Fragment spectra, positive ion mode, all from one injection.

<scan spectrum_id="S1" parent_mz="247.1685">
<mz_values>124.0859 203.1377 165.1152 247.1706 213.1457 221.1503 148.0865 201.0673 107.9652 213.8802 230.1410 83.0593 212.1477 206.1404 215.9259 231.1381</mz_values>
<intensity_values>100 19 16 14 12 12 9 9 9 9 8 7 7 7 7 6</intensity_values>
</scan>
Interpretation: Best ion formula, uncertain: C16H23O2+. This spectrum alone may not be enough to confirm it. Much of the strong signal is not assigned to this ion. Eluted at 478 s.

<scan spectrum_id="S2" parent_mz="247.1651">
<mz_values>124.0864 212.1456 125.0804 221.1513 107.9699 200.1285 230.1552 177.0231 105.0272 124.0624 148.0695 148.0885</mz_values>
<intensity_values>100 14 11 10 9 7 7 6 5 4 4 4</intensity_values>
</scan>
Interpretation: Best ion formula, uncertain: C12H19N6+. (p = 0.84). Eluted at 492 s.
Fragment ions: 124.0864: C6H10N3+ loss of C6H9N3 | 221.1513: C10H17N6+ loss of C2H2

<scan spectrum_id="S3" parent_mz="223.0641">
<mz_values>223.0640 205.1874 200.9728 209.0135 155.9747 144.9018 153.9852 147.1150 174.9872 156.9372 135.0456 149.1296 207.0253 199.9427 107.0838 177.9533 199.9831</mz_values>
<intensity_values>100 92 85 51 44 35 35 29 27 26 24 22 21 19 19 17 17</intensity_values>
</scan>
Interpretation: Best ion formula, uncertain: C9H19S3+. A better scan would help confirm this. Much of the strong signal is not assigned to this ion. Eluted at 495 s.

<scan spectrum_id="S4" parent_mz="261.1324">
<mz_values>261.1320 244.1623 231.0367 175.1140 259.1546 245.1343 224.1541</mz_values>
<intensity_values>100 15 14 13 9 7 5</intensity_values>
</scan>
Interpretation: Best ion formula, uncertain: C12H21O6+. Eluted at 501 s.

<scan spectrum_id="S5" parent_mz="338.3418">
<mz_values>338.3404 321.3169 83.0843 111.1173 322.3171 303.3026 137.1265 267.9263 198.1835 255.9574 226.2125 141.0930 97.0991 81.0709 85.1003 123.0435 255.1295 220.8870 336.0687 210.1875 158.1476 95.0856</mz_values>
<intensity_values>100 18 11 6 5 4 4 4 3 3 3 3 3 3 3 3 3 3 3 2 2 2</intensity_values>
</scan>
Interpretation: Ion formula C22H44NO+; adduct and structure open. Eluted at 504 s.

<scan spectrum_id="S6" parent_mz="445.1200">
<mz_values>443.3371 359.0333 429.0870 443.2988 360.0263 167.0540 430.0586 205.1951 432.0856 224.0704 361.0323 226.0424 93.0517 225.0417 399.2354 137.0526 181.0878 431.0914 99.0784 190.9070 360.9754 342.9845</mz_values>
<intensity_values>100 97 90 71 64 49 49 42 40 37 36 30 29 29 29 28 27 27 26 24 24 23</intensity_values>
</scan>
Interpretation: Best ion formula, uncertain: C20H26KN2O5S+. A better scan would help confirm this. Eluted at 522 s.

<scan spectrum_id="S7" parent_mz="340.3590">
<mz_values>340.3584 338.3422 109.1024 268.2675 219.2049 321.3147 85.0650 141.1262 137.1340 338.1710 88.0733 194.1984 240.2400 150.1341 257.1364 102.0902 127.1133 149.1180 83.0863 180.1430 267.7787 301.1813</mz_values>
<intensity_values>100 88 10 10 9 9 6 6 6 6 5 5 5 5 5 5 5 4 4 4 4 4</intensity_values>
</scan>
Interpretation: Best ion formula, uncertain: C22H46NO+. A better scan would help confirm this. Eluted at 538 s.

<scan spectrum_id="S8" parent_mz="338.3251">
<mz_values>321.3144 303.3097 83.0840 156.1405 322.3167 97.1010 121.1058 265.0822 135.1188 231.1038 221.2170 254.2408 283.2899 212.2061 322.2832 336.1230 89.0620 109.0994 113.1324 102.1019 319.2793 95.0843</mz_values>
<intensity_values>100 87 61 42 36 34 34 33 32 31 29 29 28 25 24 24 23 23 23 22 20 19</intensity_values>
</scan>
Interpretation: By mass alone: 113.1324 C8H17+, 102.1019 C4H12N3+, 97.1010 C7H13+. No formula scored well. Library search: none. Eluted at 540 s.

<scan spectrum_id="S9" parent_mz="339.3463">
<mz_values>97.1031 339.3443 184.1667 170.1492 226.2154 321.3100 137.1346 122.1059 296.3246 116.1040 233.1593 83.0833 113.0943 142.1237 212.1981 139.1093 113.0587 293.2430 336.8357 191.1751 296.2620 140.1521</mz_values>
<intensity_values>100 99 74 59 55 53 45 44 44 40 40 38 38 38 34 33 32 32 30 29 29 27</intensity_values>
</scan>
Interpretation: Best ion formula, uncertain: C22H44NO+. The selected precursor is its M+1 isotope peak. Eluted at 542 s.

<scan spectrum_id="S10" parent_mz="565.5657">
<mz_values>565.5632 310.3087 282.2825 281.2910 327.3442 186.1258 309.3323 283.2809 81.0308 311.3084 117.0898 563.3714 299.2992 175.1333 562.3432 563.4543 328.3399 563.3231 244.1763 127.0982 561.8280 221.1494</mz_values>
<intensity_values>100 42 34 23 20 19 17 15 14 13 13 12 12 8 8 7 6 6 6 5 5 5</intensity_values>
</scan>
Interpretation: Ion formula C36H73N2O2+; adduct and structure open. A better scan would help confirm this. Eluted at 544 s.

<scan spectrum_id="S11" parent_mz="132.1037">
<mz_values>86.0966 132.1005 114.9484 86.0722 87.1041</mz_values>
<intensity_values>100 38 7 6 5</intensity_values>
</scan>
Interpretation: C6H14NO2+; most likely C6H13NO2 as [M+H]+. No structure assigned. Likely class: Carboxylic acids and derivatives. (p = 0.81). Eluted at 546 s.
Fragment ions: 86.0966: C5H12N+ loss of CH2O2 | 132.1005: precursor

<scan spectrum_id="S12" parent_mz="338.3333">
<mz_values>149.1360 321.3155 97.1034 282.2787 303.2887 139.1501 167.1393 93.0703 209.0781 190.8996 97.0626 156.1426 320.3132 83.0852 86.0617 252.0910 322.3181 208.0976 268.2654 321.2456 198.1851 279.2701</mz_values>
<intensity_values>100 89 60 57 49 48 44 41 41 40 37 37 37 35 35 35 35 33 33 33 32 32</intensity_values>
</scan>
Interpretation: By mass alone: 93.0703 C7H9+, 83.0852 C6H11+. No formula scored well. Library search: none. Eluted at 546 s.

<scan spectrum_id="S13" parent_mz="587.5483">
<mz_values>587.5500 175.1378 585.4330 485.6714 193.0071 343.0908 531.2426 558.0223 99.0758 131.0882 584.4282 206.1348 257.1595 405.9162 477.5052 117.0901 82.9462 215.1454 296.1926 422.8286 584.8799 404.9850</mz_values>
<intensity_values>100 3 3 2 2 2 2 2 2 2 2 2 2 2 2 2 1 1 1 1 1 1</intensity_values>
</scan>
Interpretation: Best ion formula, uncertain: C36H72N2NaO2+. This ion alone may not settle the call. Eluted at 549 s.

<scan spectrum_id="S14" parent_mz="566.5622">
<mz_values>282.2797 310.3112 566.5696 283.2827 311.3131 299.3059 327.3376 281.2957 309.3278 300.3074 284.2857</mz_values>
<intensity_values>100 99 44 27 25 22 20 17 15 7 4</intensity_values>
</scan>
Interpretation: Ranked ion formulas (unconfirmed): C35H72N3O2+ (score 0.15, explains 64%). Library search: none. Eluted at 557 s.

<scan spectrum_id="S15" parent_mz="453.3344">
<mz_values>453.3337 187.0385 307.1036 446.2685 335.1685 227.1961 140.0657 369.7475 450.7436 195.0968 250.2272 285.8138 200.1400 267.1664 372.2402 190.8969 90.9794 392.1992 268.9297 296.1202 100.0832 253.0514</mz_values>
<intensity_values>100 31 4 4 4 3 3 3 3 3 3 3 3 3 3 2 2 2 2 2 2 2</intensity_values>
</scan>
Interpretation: Best ion formula, uncertain: C30H45O3+. A better scan would help confirm this. (p = 0.77). Eluted at 558 s.
Fragment ions: 187.0385: C11H7O3+ | 453.3337: precursor

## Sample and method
Acquired on: maXis
Study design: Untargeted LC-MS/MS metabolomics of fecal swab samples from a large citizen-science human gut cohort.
Run type: blank
Study: AmericanGut3K dataset
